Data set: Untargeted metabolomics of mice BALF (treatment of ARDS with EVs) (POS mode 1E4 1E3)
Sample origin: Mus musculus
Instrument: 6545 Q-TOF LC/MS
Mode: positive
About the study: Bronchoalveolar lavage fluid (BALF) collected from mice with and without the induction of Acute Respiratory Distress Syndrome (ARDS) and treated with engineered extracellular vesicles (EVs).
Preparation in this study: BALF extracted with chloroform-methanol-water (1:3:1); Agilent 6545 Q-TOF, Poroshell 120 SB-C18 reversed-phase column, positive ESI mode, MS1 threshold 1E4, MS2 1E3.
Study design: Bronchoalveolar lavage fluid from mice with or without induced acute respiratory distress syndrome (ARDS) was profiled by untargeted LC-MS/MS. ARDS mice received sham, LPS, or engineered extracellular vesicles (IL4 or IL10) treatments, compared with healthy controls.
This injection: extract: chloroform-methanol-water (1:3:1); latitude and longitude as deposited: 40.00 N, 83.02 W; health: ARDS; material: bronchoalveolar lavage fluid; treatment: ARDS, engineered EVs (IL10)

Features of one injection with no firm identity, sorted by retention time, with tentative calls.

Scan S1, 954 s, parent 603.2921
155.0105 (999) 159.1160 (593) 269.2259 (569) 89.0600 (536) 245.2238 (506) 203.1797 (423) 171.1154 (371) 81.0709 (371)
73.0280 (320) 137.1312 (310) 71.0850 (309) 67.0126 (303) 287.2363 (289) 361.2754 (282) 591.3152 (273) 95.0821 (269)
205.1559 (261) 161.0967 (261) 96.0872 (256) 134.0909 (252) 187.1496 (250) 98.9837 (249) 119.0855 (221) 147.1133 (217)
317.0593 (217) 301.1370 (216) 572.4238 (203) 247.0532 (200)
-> No formula scored well. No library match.

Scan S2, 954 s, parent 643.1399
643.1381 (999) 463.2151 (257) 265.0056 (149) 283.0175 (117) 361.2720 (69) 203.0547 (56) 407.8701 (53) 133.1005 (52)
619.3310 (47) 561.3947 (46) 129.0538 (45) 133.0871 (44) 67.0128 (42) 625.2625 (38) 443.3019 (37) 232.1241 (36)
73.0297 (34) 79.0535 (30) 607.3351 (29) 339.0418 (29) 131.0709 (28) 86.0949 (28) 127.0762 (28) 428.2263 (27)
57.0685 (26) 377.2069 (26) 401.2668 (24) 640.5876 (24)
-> No formula scored well. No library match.

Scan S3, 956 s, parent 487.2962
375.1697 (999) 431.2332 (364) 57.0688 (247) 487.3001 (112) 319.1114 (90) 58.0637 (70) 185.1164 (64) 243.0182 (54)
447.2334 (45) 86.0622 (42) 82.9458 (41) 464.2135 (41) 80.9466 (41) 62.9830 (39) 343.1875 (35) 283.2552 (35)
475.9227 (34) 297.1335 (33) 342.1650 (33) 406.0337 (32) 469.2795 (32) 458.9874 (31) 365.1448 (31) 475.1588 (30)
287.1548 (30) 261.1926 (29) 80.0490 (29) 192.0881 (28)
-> Precursor loses C4H8 to 431.2332. Peaks explained: 431.2332 C25H36O4P+, 375.1697 C21H28O4P+, 243.0182 C13H8O3P+, 57.0688 C4H9+. Ion formula probably C29H44O4P+.
Ranked candidates for C29H43O4P [M+H]+: CC(C)(C)c1cc2c(c(C(C)(C)C)c1)OP(=O)(O)Oc1c(cc(C(C)(C)C)cc1C(C)(C)C)C2, p=0.48 | not listed, p=0.52

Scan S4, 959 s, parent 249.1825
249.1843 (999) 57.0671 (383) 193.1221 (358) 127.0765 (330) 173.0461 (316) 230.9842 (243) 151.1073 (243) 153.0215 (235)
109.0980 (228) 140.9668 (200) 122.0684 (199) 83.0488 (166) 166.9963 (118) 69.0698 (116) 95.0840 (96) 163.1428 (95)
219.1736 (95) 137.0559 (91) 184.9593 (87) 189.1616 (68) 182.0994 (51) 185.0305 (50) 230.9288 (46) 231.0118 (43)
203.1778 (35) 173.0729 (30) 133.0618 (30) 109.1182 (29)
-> Precursor loses C2H4O2 to 189.1616. No formula scored well. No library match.

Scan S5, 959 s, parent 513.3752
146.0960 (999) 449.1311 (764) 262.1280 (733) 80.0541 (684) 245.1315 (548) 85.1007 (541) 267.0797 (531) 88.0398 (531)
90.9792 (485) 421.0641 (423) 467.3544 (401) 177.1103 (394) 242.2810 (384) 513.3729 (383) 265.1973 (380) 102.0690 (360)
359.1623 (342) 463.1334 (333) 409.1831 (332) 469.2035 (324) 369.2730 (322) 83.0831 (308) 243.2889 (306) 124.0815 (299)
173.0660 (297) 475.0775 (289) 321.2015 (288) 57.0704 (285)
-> No formula scored well. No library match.

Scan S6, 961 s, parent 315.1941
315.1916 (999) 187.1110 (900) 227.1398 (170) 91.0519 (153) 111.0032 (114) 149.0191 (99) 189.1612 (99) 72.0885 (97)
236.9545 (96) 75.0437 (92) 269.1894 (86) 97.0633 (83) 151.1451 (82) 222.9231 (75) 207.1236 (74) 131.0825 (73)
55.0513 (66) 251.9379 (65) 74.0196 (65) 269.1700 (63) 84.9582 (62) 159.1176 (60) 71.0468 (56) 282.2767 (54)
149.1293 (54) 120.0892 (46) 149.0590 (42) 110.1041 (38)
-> Peaks explained: 187.1110 C13H15O+, 75.0437 C3H7O2+. Likely CC(C)c1ccc2c(c1)C(=O)CC1C(C)(C(=O)O)CCCC21C or a close isomer (C20H26O3, [M+H]+). Likely class: Prenol lipids.
Ranked candidates for C20H26O3 [M+H]+: CC(C)c1ccc2c(c1)C(=O)CC1C(C)(C(=O)O)CCCC21C, p=0.43 | CC(C)c1ccc2c(c1)C(=O)CC1C(C)(OC=O)CCCC21C, p=0.16 | not listed, p=0.41

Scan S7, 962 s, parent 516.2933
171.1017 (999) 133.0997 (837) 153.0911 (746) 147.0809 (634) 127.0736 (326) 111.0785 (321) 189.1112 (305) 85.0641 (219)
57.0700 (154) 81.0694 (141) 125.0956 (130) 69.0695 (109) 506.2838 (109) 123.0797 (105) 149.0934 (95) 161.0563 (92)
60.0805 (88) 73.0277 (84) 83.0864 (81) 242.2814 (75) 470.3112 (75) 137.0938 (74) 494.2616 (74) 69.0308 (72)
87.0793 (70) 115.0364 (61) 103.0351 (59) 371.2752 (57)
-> Main product ions: 153.0911 C9H13O2+, 133.0997 C10H13+. Likely formula C29H38O7 ([M+NH4]+, ion C29H42NO7+).

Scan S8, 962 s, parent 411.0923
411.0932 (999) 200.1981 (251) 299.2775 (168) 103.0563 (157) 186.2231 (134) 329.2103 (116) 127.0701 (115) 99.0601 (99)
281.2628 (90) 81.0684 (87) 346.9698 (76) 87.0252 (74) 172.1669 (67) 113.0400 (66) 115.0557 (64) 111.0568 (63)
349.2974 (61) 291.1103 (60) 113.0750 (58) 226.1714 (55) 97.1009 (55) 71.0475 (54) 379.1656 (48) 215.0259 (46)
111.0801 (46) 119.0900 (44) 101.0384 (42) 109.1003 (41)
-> No formula scored well. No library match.

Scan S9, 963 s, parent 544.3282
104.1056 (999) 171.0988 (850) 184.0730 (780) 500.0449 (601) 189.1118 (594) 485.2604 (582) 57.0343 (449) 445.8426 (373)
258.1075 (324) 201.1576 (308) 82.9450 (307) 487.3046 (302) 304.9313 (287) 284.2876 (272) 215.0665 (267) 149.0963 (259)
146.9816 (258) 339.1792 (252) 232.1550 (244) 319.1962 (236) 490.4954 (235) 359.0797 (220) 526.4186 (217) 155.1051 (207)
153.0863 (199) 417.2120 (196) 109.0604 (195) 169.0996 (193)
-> No formula scored well. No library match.

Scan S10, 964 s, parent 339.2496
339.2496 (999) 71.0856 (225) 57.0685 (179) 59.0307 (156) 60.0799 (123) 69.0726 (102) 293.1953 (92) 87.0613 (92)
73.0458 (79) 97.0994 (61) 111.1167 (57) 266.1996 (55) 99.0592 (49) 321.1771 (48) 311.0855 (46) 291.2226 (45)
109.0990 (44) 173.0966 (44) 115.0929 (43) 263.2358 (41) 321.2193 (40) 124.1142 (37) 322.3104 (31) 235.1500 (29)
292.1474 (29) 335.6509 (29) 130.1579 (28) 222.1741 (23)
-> Assigned ions: 263.2358 C18H31O+, 111.1167 C8H15+, 71.0856 C5H11+. Tentatively 9,10-Dihydroxystearic acid, CCCCCCCCC(O)C(O)CCCCCCCC(=O)O or a related isomer (C18H36O4, [M+Na]+).

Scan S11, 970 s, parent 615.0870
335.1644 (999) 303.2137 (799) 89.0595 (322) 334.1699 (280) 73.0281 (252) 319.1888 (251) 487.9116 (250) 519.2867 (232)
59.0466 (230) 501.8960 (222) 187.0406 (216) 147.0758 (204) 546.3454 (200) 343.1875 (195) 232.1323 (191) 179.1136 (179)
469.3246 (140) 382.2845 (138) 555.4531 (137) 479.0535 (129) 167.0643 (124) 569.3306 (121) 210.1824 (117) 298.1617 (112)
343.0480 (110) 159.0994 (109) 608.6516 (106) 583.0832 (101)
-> No formula scored well. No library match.

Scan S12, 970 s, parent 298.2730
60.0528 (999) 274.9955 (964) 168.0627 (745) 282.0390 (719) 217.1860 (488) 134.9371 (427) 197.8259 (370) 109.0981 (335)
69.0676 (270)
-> Composition C18H36NO2+; not identified further. Some main peaks are unassigned, so the spectrum may be mixed.

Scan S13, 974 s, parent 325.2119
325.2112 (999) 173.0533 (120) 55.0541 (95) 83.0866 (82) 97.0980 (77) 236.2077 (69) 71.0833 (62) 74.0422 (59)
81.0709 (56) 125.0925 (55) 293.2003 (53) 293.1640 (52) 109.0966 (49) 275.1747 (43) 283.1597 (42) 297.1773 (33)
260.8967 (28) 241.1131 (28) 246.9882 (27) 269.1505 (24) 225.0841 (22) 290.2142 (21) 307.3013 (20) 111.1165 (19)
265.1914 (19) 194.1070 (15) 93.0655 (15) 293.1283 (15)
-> Precursor loses C2H4O2 to 265.1914. No formula scored well. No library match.

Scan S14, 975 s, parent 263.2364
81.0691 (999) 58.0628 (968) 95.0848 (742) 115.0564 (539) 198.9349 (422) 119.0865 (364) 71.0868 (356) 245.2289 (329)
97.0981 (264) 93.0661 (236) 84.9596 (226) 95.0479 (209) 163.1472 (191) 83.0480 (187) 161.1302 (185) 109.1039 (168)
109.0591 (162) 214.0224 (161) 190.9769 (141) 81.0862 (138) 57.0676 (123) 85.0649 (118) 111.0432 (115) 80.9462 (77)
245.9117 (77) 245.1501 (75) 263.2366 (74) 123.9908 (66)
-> Main product ions: 163.1472 C12H19+, 95.0848 C7H11+, 95.0479 C6H7O+, 85.0649 C5H9O+, 83.0480 C5H7O+, 81.0691 C6H9+. Composition C18H31O+; not identified further.

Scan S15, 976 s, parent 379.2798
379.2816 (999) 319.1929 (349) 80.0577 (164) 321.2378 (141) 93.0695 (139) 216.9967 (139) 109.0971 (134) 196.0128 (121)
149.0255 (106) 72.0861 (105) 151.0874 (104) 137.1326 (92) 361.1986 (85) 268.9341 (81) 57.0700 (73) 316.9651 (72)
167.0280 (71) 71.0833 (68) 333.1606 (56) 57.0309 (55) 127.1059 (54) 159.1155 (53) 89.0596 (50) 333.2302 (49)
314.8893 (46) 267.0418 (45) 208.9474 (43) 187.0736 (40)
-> Ion formula probably C21H40NaO4+. Another ion of the same compound would help confirm this.

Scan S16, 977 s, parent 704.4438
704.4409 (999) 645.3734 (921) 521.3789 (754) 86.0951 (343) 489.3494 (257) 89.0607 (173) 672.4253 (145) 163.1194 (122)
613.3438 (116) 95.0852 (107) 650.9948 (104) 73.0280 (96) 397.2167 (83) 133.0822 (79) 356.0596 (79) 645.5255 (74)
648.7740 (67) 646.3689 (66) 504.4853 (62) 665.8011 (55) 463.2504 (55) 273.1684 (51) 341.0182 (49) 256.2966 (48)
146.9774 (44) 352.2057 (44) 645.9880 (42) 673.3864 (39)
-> No formula scored well. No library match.

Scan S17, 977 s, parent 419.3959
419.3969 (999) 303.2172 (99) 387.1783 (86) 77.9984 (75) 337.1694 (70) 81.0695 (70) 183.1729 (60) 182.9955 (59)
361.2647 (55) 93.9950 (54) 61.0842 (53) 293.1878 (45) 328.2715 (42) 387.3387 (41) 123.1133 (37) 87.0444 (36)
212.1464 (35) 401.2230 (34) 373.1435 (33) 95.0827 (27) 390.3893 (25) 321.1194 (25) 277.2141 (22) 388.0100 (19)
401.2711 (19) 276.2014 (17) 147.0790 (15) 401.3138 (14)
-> Composition C25H52N2NaO+; not identified further. Another ion of the same compound would help confirm this.

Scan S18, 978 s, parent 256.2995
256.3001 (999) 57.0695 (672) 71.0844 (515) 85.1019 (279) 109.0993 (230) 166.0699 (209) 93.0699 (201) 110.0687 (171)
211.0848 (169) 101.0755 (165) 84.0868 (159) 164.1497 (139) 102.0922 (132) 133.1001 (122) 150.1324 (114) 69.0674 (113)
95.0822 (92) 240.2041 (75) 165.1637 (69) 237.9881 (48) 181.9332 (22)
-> Composition C17H38N+; not identified further.

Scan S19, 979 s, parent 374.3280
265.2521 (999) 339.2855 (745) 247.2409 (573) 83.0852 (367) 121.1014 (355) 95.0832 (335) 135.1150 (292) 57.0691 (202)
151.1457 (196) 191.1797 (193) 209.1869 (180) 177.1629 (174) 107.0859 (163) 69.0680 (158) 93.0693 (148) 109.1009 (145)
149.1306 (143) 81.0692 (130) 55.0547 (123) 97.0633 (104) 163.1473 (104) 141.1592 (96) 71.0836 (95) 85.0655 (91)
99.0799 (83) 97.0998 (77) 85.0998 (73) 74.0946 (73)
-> Fragments: 265.2521 C18H33O+, 247.2409 C18H31+, 121.1014 C9H13+, 83.0852 C6H11+. A weak lead: MG 18:1, C21H40O4, [M+NH4]+.
